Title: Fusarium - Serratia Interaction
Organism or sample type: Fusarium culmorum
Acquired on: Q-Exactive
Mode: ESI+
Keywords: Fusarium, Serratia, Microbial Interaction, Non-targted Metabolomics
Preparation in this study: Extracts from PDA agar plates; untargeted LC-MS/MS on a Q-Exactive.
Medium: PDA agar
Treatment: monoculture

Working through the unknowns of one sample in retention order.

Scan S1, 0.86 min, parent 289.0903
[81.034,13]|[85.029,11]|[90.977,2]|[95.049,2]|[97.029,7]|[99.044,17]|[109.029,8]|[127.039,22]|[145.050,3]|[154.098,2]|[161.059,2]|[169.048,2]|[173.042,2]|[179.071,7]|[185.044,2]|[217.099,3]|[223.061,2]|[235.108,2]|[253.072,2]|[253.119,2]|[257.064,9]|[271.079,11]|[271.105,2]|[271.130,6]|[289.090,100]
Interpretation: Mass differences fit H2O to 271.079, CH4O to 257.064. Low-mass fragments fit 109.029 C6H5O2+, 97.029 C5H5O2+, 85.029 C4H5O2+, 81.034 C5H5O+. Candidate ion formulas, none certain: C10H18NaO8+ (68% of fragment height); C16H17O3S+ (67% of fragment height). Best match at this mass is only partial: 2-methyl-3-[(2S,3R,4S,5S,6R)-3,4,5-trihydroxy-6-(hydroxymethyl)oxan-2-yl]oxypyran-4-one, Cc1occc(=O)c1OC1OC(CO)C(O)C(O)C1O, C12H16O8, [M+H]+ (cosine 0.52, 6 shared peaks).

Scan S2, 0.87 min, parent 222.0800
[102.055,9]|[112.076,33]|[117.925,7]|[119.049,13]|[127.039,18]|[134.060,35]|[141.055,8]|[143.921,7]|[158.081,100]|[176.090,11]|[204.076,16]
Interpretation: Candidate ion formulas, none certain: C8H16NO4S+ (74% of fragment height). If right, neutral C8H15NO4S, [M+H]+. Assuming C8H16NO4S+: assigned ions: 158.081 C7H12NO3+, 141.055 C7H9O3+, 134.060 C8H8NO+, 127.039 C6H7O3+, 119.049 C8H7O+, 112.076 C6H10NO+, 102.055 C4H8NO2+. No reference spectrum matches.

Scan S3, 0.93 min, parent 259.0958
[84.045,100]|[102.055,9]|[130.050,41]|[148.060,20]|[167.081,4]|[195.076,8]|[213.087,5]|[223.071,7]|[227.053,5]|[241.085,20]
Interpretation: Mass differences fit H2O to 241.085. Low-mass fragments fit 102.055 C4H8NO2+, 84.045 C4H6NO+. Possible markers: 84.045 (glutamate or glutamine fragment). No confident formula. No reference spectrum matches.
